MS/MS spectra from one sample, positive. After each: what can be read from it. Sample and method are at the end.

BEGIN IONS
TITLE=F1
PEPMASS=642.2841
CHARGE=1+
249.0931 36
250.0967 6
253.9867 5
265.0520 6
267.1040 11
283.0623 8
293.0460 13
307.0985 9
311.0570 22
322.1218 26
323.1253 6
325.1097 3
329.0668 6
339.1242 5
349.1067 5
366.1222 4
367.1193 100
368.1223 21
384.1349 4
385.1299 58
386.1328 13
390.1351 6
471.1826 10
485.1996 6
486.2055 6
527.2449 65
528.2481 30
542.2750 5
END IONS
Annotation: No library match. Formula candidates: C33H44N3O8S+, score 0.12. Retention time: 16.0 min.

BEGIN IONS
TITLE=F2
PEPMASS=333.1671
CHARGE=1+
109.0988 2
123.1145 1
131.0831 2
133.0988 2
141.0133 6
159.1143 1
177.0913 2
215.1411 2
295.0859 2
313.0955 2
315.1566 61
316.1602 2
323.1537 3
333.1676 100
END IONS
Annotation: Ion C17H26NaO5+, likely [M+Na]+ of C17H26O5; structure open. Confidence 0.86. Retention time: 16.1 min.
Assigned peaks: 315.1566 C17H24NaO4+ loss of H2O; 333.1676 precursor

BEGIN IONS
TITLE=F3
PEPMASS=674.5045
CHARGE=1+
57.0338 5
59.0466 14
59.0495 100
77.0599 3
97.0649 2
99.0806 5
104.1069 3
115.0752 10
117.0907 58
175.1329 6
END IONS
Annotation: [M+NH4]+ of C33H68O12, probably PPG (11), CC(O)COC(C)COC(C)COC(C)COC(C)COC(C)COC(C)COC(C)COC(C)COC(C)COC(C)CO. Class: Organooxygen compounds. Confidence 0.86. Retention time: 16.5 min.
Assigned peaks: 57.0338 C3H5O+; 59.0495 C3H7O+; 99.0806 C6H11O+; 115.0752 C6H11O2+; 117.0907 C6H13O2+; 175.1329 C9H19O3+
Ranked candidates for C33H68O12 [M+NH4]+: PPG (11), CC(O)COC(C)COC(C)COC(C)COC(C)COC(C)COC(C)COC(C)COC(C)COC(C)COC(C)CO, p=0.86; not listed, p=0.14

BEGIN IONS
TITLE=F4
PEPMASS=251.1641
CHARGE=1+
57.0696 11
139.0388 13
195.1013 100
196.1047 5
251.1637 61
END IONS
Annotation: Tentatively 3,5-Di-Tert-Butyl-4-Hydroxybenzoic Acid, CC(C)(C)c1cc(C(=O)O)cc(C(C)(C)C)c1O or a related isomer (C15H22O3, [M+H]+). Class: Benzene and substituted derivatives. Confidence 0.57. Retention time: 16.6 min.
Assigned peaks: 57.0696 C4H9+; 139.0388 C7H7O3+; 195.1013 C11H15O3+ loss of C4H8; 251.1637 precursor
Ranked candidates for C15H22O3 [M+H]+: 3,5-Di-Tert-Butyl-4-Hydroxybenzoic Acid, CC(C)(C)c1cc(C(=O)O)cc(C(C)(C)C)c1O, p=0.28; not listed, p=0.72

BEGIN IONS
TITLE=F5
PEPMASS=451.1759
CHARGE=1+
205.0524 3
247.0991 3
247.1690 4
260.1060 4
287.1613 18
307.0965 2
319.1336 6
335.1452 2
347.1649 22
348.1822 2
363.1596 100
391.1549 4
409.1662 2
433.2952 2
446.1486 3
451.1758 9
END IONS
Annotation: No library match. Formula: undetermined. Retention time: 16.7 min.

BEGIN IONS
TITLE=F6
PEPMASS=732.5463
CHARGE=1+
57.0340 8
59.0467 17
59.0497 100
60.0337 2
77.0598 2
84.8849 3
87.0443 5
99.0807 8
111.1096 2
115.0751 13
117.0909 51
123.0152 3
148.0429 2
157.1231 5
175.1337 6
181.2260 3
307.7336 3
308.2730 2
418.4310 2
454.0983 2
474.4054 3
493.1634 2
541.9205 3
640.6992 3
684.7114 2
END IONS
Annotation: [M+NH4]+ of C36H74O13, probably PPG (12), CC(O)COC(C)COC(C)COC(C)COC(C)COC(C)COC(C)COC(C)COC(C)COC(C)COC(C)COC(C)CO. Class: Organooxygen compounds. Confidence 0.85. Retention time: 17.7 min.
Assigned peaks: 57.0340 C3H5O+; 59.0497 C3H7O+; 87.0443 C4H7O2+; 99.0807 C6H11O+; 115.0751 C6H11O2+; 117.0909 C6H13O2+
Ranked candidates for C36H74O13 [M+NH4]+: PPG (12), CC(O)COC(C)COC(C)COC(C)COC(C)COC(C)COC(C)COC(C)COC(C)COC(C)COC(C)COC(C)CO, p=0.85; not listed, p=0.15

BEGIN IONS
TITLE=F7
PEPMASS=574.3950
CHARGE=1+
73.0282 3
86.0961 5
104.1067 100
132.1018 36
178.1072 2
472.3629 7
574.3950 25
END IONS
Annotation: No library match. Formula candidates: C30H56NO9+, score 0.85. Assuming C30H56NO9+: fragment formulas: 472.3629 C26H50NO6+, 132.1018 C6H14NO2+, 104.1067 C5H14NO+, 86.0961 C5H12N+. Retention time: 18.1 min.

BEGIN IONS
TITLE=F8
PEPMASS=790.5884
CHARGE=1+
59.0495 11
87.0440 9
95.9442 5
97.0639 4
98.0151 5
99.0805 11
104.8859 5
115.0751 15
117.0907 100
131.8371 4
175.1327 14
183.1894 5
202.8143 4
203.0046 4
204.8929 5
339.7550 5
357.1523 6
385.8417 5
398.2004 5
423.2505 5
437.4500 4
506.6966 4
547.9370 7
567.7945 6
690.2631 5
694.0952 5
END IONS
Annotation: [M+NH4]+ of C39H80O14, probably CC(O)COC(C)COC(C)COC(C)COC(C)COC(C)COC(C)COC(C)COC(C)COC(C)COC(C)COC(C)COC(C)CO. Class: Organooxygen compounds. Confidence 0.73. Retention time: 18.1 min.
Assigned peaks: 59.0495 C3H7O+; 87.0440 C4H7O2+; 99.0805 C6H11O+; 115.0751 C6H11O2+; 117.0907 C6H13O2+; 175.1327 C9H19O3+; 398.2004 C16H32NO10+
Ranked candidates for C39H80O14 [M+NH4]+: CC(O)COC(C)COC(C)COC(C)COC(C)COC(C)COC(C)COC(C)COC(C)COC(C)COC(C)COC(C)COC(C)CO, p=0.73; not listed, p=0.27

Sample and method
Species: Ostreopsis
Instrument: LTQ Orbitrap Elite
Extract: PPL solid phase extraction at pH 8
Material: culture supernatant
Study: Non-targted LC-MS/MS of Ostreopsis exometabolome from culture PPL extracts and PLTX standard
